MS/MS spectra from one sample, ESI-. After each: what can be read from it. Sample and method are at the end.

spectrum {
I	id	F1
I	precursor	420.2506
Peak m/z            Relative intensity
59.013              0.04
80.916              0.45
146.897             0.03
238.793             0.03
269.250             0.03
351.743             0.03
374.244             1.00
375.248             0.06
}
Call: Best ion formula, uncertain: C22H34N3O5-. Another ion of the same compound would help confirm this. Estimated probability 0.69. The spectrum may be mixed. It comes off at 1.5 min. Collision energy 35.
Peaks:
- 374.244 C21H32N3O3- loss of CH2O2

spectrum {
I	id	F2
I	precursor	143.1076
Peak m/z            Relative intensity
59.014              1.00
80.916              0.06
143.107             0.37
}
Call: Likely formula C8H16O2 ([M-H]-, ion C8H15O2-). Estimated probability 0.79. It comes off at 1.5 min. Collision energy 35.
Peaks:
- 143.107 precursor
- 59.014 C2H3O2- loss of C6H12
Structure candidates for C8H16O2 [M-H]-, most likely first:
- 0.25 Hexyl acetate, CCCCCCOC(C)=O
- 0.75 other

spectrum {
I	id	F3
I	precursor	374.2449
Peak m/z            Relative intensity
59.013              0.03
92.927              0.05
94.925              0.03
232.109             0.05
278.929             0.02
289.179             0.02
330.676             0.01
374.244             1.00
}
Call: Best ion formula, uncertain: C21H32N3O3-. This scan alone may not settle the call. The spectrum may be mixed. It comes off at 1.5 min. Collision energy 35.

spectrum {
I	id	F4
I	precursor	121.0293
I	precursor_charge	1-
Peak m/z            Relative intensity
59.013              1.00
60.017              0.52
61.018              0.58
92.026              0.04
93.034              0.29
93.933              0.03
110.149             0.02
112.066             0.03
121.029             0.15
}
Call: Likely formula C7H6O2 ([M-H]-, ion C7H5O2-). It comes off at 1.5 min. Collision energy 35.

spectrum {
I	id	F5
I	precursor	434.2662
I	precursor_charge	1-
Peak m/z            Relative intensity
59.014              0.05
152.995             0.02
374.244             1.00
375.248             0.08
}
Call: Likely formula C21H33N3O3 ([M+CH3COO]-, ion C23H36N3O5-). Estimated probability 0.78. It comes off at 1.5 min. Collision energy 35.
Peaks:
- 374.244 C21H32N3O3- loss of C2H4O2
- 59.014 C2H3O2-
Structure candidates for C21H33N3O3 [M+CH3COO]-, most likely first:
- 0.31 CC(C)(C)C(=O)Nc1cc(NC(=O)C(C)(C)C)cc(NC(=O)C(C)(C)C)c1
- 0.04 N-[3,5-bis(3-methylbutanoylamino)phenyl]-3-methylbutanamide, CC(C)CC(=O)Nc1cc(NC(=O)CC(C)C)cc(NC(=O)CC(C)C)c1
- 0.65 other

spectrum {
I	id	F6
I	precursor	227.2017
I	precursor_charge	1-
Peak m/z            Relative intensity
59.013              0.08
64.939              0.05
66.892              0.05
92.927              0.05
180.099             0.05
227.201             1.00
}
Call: The ion is C14H27O2-. It comes off at 1.5 min. Collision energy 35.

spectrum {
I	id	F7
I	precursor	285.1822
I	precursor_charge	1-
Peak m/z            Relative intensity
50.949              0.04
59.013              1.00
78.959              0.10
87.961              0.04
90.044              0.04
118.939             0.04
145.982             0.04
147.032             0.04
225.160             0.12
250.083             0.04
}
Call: Best ion formula, uncertain: C14H25N2O4-. Estimated probability 0.77. It comes off at 1.5 min. Collision energy 35.
Peaks:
- 225.160 C12H21N2O2- loss of C2H4O2
- 59.013 C2H3O2-

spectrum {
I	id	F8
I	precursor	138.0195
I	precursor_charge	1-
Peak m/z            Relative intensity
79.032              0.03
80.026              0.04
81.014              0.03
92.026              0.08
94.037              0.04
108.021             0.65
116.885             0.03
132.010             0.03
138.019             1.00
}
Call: Likely formula C6H5NO3 ([M-H]-, ion C6H4NO3-). It comes off at 1.6 min. Collision energy 35.

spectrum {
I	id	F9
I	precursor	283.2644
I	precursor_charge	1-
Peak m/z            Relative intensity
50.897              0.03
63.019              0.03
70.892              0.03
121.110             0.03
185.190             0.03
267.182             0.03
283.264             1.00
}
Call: The ion is C18H35O2-. It comes off at 1.6 min. Collision energy 35.

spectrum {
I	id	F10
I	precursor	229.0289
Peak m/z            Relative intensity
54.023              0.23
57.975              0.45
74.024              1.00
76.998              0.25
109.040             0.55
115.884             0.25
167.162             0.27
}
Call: Best ion formula, uncertain: C8H9N2O4S-. Estimated probability 0.65. It comes off at 1.6 min. Collision energy 35.
Peaks:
- 109.040 C5H5N2O-
- 74.024 C2H4NO2-
- 57.975 CNS-

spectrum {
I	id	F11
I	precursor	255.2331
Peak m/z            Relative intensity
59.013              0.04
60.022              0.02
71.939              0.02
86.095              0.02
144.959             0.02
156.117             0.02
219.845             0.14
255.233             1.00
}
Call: Best ion formula, uncertain: C16H31O2-. It comes off at 1.6 min. Collision energy 35.

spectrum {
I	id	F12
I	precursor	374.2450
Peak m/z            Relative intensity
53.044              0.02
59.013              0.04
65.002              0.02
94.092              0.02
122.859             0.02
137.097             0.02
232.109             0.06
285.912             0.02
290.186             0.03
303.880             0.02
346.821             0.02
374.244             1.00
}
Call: Tentatively CC(C)(C)C(=O)Nc1cc(NC(=O)C(C)(C)C)cc(NC(=O)C(C)(C)C)c1 (C21H33N3O3, [M-H]-). Estimated probability 0.60. The spectrum may be mixed. It comes off at 1.6 min. Collision energy 35.
Peaks:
- 374.244 precursor
- 290.186 C16H24N3O2- loss of C5H8O
- 232.109 C12H14N3O2-
- 137.097 C9H13O-
- 65.002 C4HO-
- 59.013 C2H3O2-
Structure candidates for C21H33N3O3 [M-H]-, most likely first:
- 0.60 CC(C)(C)C(=O)Nc1cc(NC(=O)C(C)(C)C)cc(NC(=O)C(C)(C)C)c1
- 0.40 other

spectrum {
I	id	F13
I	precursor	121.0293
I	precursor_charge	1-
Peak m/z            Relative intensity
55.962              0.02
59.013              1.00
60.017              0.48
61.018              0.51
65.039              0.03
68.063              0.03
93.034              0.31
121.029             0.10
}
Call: Likely formula C7H6O2 ([M-H]-, ion C7H5O2-). It comes off at 1.6 min. Collision energy 35.

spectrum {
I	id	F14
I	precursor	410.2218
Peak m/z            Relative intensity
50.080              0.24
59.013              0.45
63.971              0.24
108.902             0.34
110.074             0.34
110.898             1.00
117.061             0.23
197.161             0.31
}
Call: Best ion formula, uncertain: C21H33ClN3O3-. Another ion of the same compound would help confirm this. Much of the strong signal is not assigned to this ion. It comes off at 1.6 min. Collision energy 35.

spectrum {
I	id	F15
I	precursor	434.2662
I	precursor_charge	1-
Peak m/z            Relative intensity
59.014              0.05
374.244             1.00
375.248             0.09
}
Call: Likely formula C21H33N3O3 ([M+CH3COO]-, ion C23H36N3O5-). Estimated probability 0.78. It comes off at 1.6 min. Collision energy 35.
Peaks:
- 374.244 C21H32N3O3- loss of C2H4O2
- 59.014 C2H3O2-
Structure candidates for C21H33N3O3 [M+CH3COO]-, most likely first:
- 0.31 CC(C)(C)C(=O)Nc1cc(NC(=O)C(C)(C)C)cc(NC(=O)C(C)(C)C)c1
- 0.04 N-[3,5-bis(3-methylbutanoylamino)phenyl]-3-methylbutanamide, CC(C)CC(=O)Nc1cc(NC(=O)CC(C)C)cc(NC(=O)CC(C)C)c1
- 0.65 other

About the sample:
Organism: Vibrio cholerae
Instrument: Thermo Fusion Orbitrap
Strain: N16961 background
Method: hilic neg
Material: bacterial cells
Run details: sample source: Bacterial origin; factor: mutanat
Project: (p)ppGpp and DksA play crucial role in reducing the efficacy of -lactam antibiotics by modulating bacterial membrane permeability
